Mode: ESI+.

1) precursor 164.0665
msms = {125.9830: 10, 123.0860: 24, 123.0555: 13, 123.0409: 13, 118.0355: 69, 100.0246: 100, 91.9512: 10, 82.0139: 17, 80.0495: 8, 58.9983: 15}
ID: Likely magnesium adduct ion: MgC6H10N3O+. (p = 0.64). Elutes at 15.4 min. Energy setting: 53.

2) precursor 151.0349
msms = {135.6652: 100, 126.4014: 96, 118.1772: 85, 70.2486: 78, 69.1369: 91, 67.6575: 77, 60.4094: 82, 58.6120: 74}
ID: Likely magnesium adduct ion: MgC5H7N2O2+. A better scan would help confirm this. (p = 0.79). Elutes at 15.4 min. Energy setting: 53.

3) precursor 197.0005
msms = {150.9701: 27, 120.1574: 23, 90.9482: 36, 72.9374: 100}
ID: Reads as inorganic or metal-containing ion. (p = 0.65). Elutes at 15.4 min. Energy setting: 53.

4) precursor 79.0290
msms = {63.2483: 10, 52.0187: (100, "C3H2N+ (loss of HCN)"), 51.3569: 10}
ID: C4H3N2+; most likely C4H2N2 as [M+H]+. No structure assigned. A better scan would help confirm this. (p = 0.89). Elutes at 15.4 min. Energy setting: 53.
Ranked candidates for C4H2N2 [M+H]+: 0.30 fumaronitrile, N#CC=CC#N | 0.70 none of these

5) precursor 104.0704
msms = {104.0709: (6, "C4H10NO2+ (precursor)"), 75.9777: 2, 60.0812: (100, "C3H10N+ (loss of CO2)"), 59.0734: 6, 58.0656: (70, "C3H8N+ (loss of CH2O2)")}
ID: C4H10NO2+; most likely C4H9NO2 as [M+H]+. No structure assigned. (p = 0.74) The spectrum may be mixed. Elutes at 15.4 min. Energy setting: 53.

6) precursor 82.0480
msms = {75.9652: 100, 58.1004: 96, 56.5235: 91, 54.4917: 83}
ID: Ion formula C4H5N2+; adduct and structure open. The selected precursor is its M+1 isotope peak. Elutes at 15.4 min. Energy setting: 53.

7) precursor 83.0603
msms = {70.9695: 21, 69.8868: 23, 67.0548: 21, 56.0499: (100, "C3H6N+ (loss of HCN)")}
ID: C4H7N2+; most likely C4H6N2 as [M+H]+. No structure assigned. (p = 0.77). Elutes at 15.5 min. Energy setting: 53.
Ranked candidates for C4H6N2 [M+H]+: 0.40 Fomepizole, Cc1cn[nH]c1 | 0.11 1-Methylimidazole, Cn1ccnc1 | 0.05 4-methylimidazole, Cc1cnc[nH]1 | 0.44 none of these

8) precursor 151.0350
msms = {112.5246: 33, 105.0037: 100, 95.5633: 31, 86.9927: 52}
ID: Likely magnesium adduct ion: MgC5H7N2O2+. A better scan would help confirm this. (p = 0.82). Elutes at 15.5 min. Energy setting: 53.

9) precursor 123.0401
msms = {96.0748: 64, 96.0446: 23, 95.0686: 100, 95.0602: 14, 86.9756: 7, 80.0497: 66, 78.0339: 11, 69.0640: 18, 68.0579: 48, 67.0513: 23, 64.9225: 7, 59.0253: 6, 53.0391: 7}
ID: Formula: undetermined. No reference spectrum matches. The spectrum may be mixed. Elutes at 15.5 min. Energy setting: 53.

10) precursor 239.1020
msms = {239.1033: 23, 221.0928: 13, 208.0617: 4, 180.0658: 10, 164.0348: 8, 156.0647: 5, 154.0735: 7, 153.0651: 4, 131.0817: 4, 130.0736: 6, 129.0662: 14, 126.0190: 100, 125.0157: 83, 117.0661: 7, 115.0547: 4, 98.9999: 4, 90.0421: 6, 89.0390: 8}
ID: Ion formula C13H17ClNO+; adduct and structure open. The selected precursor is its M+1 isotope peak. Elutes at 15.5 min. Energy setting: 53.

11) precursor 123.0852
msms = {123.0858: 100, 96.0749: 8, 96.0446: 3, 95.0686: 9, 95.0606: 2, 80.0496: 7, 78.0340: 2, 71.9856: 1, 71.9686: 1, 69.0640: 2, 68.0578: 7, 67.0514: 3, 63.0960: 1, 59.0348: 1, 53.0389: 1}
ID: Precursor loses HCN to 96.0749. Formula: undetermined. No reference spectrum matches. Elutes at 15.6 min. Energy setting: 53.

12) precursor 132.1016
msms = {99.9389: 6, 86.0967: (100, "C5H12N+ (loss of CH2O2)"), 80.9768: 7, 69.0701: (14, "C5H9+ (loss of CH5NO2)")}
ID: C6H14NO2+; most likely C6H13NO2 as [M+H]+. No structure assigned. Likely class: Carboxylic acids and derivatives. (p = 0.84). Elutes at 15.6 min. Energy setting: 53.
Ranked candidates for C6H13NO2 [M+H]+: 0.30 Leucine, CC(C)CC(N)C(=O)O | 0.12 Isoleucine, CCC(C)C(N)C(=O)O | 0.07 Norleucine, CCCCC(N)C(=O)O | 0.51 none of these

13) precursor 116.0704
msms = {116.0710: (15, "C5H10NO2+ (precursor)"), 88.0396: (6, "C3H6NO2+ (loss of C2H4)"), 71.0132: (8, "C3H3O2+ (loss of C2H7N)"), 70.0654: (100, "C4H8N+ (loss of CH2O2)")}
ID: C5H10NO2+; most likely C5H9NO2 as [M+H]+. No structure assigned. (p = 0.88). Elutes at 15.6 min. Energy setting: 53.
Ranked candidates for C5H9NO2 [M+H]+: 0.41 Proline, O=C(O)C1CCCN1 | 0.59 none of these

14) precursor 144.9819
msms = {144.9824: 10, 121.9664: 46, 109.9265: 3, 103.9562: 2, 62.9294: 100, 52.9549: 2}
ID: Reads as inorganic or metal-containing ion. (p = 0.80). Elutes at 15.6 min. Energy setting: 53.

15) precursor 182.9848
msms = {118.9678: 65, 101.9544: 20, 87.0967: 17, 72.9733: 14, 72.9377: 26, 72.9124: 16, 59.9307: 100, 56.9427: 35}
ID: Reads as inorganic or metal-containing ion. (p = 0.80). Elutes at 15.6 min. Energy setting: 53.

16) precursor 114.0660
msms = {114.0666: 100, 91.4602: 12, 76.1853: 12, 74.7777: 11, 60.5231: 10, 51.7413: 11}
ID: Ion formula C4H8N3O+; adduct and structure open. A better scan would help confirm this. Elutes at 15.6 min. Energy setting: 53.

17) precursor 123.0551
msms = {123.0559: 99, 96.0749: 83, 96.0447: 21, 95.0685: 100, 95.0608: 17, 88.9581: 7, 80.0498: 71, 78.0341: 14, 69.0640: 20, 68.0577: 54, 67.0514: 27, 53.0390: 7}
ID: Ion formula C6H7N2O+; adduct and structure open. The spectrum may be mixed. Elutes at 15.6 min. Energy setting: 53.

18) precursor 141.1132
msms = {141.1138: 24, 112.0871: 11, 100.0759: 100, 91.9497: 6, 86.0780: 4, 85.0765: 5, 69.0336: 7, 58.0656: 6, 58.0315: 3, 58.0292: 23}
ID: Ion formula C6H13N4+; adduct and structure open. Much of the strong signal is not assigned to this ion. Elutes at 15.6 min. Energy setting: 53.

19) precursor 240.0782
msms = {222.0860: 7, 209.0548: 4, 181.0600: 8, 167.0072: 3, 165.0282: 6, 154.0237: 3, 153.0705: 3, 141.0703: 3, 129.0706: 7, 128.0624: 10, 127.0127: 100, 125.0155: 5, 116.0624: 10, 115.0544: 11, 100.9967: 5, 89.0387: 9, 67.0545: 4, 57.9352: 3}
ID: Best ion formula, uncertain: C12H15ClNO2+. This spectrum alone may not be enough to confirm it. Much of the strong signal is not assigned to this ion. The spectrum may be mixed. Elutes at 15.6 min. Energy setting: 53.

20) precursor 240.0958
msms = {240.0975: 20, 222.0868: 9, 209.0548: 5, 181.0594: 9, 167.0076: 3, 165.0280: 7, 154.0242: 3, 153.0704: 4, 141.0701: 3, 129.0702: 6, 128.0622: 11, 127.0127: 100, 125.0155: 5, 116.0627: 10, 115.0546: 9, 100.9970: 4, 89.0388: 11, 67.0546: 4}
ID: Ion formula C13H17ClNO+; adduct and structure open. The selected precursor is its M+2 isotope peak. Elutes at 15.6 min. Energy setting: 53.

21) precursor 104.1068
msms = {104.1073: (100, "C5H14NO+ (precursor)"), 60.0812: (62, "C3H10N+ (loss of C2H4O)"), 59.0733: 4, 58.0656: (40, "C3H8N+ (loss of C2H6O)")}
ID: Tentatively Choline, C[N+](C)(C)CCO (C5H14NO, [M]+). (p = 0.67). Elutes at 15.7 min. Energy setting: 53.
Ranked candidates for C5H14NO [M]+: 0.67 Choline, C[N+](C)(C)CCO | 0.33 none of these

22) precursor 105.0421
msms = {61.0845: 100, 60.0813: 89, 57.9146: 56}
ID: Ion formula C4H6N2Na+; adduct and structure open. Another ion of the same compound would help confirm this. Elutes at 15.7 min. Energy setting: 53.

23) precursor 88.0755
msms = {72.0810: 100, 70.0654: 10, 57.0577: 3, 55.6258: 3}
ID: C4H10NO+; most likely C4H9NO as [M+H]+. No structure assigned. Elutes at 15.7 min. Energy setting: 53.

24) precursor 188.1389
msms = {188.1398: (22, "C8H18N3O2+ (precursor)"), 153.1933: 5, 152.8568: 7, 143.1179: (14, "C7H15N2O+ (loss of CH3NO)"), 130.0868: (16, "C6H12NO2+ (loss of C2H6N2)"), 96.0058: 7, 84.0810: (100, "C5H10N+"), 71.0093: 6, 67.0544: (8, "C5H7+"), 64.9275: 6, 56.0500: (16, "C3H6N+")}
ID: Tentatively NIL, CC(=N)NCCCCC(N)C(=O)O (C8H17N3O2, [M+H]+). (p = 0.57). Elutes at 15.7 min. Energy setting: 53.
Ranked candidates for C8H17N3O2 [M+H]+: 0.57 NIL, CC(=N)NCCCCC(N)C(=O)O | 0.43 none of these

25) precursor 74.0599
msms = {74.0604: (85, "C3H8NO+ (precursor)"), 65.9720: 13, 57.1940: 10, 57.0703: 72, 57.0339: (52, "C3H5O+ (loss of NH3)"), 56.7364: 12, 56.0499: (100, "C3H6N+ (loss of H2O)")}
ID: C3H8NO+; most likely C3H7NO as [M+H]+. No structure assigned. (p = 0.89) The spectrum may be mixed. Elutes at 15.7 min. Energy setting: 53.
Ranked candidates for C3H7NO [M+H]+: 0.51 Aminoacetone, CC(=O)CN | 0.49 none of these

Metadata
Organism: Rattus norvegicus
Acquired on: Thermo Q Exactive Orbitrap
Preparation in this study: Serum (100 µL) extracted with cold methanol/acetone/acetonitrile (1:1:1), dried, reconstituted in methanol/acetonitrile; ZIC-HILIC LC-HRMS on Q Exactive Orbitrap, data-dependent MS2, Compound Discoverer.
Treatment: vehicle (saline)
Material: serum
Health: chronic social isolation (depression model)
Time: 3 weeks treatment
Sample: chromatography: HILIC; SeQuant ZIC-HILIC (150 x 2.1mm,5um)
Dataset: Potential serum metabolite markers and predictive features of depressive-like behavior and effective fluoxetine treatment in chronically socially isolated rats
